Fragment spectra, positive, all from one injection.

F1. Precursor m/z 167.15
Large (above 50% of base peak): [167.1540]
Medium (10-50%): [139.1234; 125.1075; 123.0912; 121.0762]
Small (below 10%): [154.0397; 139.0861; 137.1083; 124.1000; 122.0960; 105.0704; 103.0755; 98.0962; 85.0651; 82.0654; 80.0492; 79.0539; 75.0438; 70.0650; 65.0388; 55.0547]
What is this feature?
No formula scored well. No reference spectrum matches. It comes off at 313 s.

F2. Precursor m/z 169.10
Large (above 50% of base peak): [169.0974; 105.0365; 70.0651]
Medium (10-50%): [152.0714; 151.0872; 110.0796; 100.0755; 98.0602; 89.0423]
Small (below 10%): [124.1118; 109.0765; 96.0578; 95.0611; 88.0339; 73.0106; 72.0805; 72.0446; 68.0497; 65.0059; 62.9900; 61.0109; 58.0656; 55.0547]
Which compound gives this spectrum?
Low-mass fragments fit 55.0547 C4H7+. No formula scored well. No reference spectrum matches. It comes off at 314 s.

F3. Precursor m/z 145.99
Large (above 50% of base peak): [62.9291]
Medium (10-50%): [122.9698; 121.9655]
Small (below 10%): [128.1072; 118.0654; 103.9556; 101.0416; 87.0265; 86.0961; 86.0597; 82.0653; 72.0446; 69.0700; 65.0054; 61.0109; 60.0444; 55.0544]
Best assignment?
Likely inorganic or metal-containing ion. It comes off at 316 s.

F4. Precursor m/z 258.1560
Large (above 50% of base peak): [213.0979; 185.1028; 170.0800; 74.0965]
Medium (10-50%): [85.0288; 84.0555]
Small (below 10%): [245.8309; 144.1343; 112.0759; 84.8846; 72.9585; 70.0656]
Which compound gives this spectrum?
Low-mass fragments fit 84.0555 C3H6N3+, 74.0965 C4H12N+. No formula scored well. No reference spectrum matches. It comes off at 316 s.

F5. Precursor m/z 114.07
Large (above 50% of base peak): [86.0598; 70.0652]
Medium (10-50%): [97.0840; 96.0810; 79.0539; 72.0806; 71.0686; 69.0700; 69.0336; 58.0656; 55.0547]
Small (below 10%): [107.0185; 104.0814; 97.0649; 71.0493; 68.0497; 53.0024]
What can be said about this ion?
Low-mass fragments fit 55.0547 C4H7+. No formula scored well. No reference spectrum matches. It comes off at 317 s.

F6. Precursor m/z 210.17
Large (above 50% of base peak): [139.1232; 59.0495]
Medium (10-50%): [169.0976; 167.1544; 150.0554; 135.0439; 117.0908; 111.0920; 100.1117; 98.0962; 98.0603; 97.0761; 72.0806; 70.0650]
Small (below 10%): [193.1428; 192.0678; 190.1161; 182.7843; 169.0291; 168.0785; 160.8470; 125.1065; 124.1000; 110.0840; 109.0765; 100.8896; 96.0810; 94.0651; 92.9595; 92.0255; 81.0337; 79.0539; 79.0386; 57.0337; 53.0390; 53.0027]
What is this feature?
Low-mass fragments fit 167.1544 C10H19N2+, 139.1232 C8H15N2+, 111.0920 C6H11N2+, 97.0761 C5H9N2+. No formula scored well. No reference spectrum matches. It comes off at 317 s.

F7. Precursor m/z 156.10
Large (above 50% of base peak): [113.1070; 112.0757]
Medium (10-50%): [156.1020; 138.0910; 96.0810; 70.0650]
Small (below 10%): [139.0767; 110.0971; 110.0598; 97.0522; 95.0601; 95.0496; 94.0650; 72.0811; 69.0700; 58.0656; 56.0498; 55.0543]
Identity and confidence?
Low-mass fragments fit 138.0910 C8H12NO+, 112.0757 C6H10NO+, 110.0598 C6H8NO+, 95.0601 C5H7N2+, 94.0650 C6H8N+, 72.0811 C4H10N+, 70.0650 C4H8N+, 58.0656 C3H8N+. Often a marker: 70.0650 (proline immonium); isomers are possible. No formula scored well. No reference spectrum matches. It comes off at 319 s.

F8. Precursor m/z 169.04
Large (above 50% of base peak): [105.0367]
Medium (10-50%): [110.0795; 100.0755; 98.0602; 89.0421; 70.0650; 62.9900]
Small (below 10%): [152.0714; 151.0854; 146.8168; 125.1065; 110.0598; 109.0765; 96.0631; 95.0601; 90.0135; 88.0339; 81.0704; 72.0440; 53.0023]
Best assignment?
No formula scored well. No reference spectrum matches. It comes off at 319 s.

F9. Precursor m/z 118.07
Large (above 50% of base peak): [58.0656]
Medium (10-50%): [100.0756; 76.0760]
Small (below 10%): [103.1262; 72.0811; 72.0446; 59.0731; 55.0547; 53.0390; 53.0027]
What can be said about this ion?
Low-mass fragments fit 58.0656 C3H8N+. No formula scored well. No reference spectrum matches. It comes off at 320 s.

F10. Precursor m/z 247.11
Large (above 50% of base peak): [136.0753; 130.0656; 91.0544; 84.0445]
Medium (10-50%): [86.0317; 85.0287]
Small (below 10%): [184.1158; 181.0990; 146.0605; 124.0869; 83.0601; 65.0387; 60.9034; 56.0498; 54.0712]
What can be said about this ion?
Low-mass fragments fit 130.0656 C9H8N+, 91.0544 C7H7+, 85.0287 C4H5O2+, 84.0445 C4H6NO+, 83.0601 C4H7N2+, 65.0387 C5H5+, 56.0498 C3H6N+. Often a marker: 130.0656 (indole methylene), 91.0544 (benzyl or tropylium), 84.0445 (glutamate or glutamine fragment); isomers are possible. No formula scored well. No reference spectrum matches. It comes off at 321 s.

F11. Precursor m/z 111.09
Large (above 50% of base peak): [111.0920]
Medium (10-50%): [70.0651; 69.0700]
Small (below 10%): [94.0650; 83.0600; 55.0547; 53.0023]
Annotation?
Low-mass fragments fit 94.0650 C6H8N+, 83.0600 C4H7N2+, 70.0651 C4H8N+, 69.0700 C5H9+. Often a marker: 70.0651 (proline immonium); isomers are possible. No formula scored well. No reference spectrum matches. It comes off at 322 s.

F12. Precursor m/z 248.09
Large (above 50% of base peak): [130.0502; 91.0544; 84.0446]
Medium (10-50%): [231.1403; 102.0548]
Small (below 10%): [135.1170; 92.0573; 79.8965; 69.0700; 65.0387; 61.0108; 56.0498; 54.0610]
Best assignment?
Low-mass fragments fit 130.0502 C5H8NO3+, 102.0548 C4H8NO2+, 91.0544 C7H7+, 84.0446 C4H6NO+, 69.0700 C5H9+, 56.0498 C3H6N+. Often a marker: 91.0544 (benzyl or tropylium), 84.0446 (glutamate or glutamine fragment); isomers are possible. No formula scored well. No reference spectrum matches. It comes off at 322 s.

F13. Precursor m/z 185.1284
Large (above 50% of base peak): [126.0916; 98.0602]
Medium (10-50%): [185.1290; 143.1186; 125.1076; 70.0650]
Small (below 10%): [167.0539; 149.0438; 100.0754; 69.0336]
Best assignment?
Low-mass fragments fit 126.0916 C7H12NO+, 125.1076 C7H13N2+, 98.0602 C5H8NO+, 70.0650 C4H8N+, 69.0336 C4H5O+. No formula scored well. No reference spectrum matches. It comes off at 323 s.

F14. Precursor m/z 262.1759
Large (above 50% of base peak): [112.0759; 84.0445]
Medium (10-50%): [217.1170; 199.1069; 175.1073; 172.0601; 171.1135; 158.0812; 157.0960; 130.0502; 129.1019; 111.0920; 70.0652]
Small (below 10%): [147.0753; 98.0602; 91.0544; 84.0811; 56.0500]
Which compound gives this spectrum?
Low-mass fragments fit 158.0812 C7H12NO3+, 130.0502 C5H8NO3+, 129.1019 C6H13N2O+, 112.0759 C6H10NO+, 111.0920 C6H11N2+, 84.0445 C4H6NO+, 70.0652 C4H8N+, 56.0500 C3H6N+. Often a marker: 84.0445 (glutamate or glutamine fragment); isomers are possible. No formula scored well. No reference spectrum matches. It comes off at 323 s.

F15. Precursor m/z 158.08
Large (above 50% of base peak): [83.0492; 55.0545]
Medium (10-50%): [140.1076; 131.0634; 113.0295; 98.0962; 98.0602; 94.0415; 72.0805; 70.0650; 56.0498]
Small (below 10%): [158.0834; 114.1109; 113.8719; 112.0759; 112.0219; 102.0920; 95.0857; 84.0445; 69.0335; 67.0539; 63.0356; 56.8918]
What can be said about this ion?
Low-mass fragments fit 112.0759 C6H10NO+, 98.0962 C6H12N+, 98.0602 C5H8NO+, 95.0857 C7H11+, 84.0445 C4H6NO+, 83.0492 C5H7O+, 72.0805 C4H10N+, 70.0650 C4H8N+, 56.0498 C3H6N+, 55.0545 C4H7+. Often a marker: 70.0650 (proline immonium); isomers are possible. No formula scored well. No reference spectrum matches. It comes off at 324 s.

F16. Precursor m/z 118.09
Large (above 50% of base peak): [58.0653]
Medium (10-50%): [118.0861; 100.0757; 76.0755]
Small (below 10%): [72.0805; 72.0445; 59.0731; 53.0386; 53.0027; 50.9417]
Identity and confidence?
No formula scored well. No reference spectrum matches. It comes off at 324 s.

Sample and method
Mass spectrometer: Q Exactive
Run type: pooled QC
Method: pHILIC, Q Exactive, positive mode MS/MS
Study: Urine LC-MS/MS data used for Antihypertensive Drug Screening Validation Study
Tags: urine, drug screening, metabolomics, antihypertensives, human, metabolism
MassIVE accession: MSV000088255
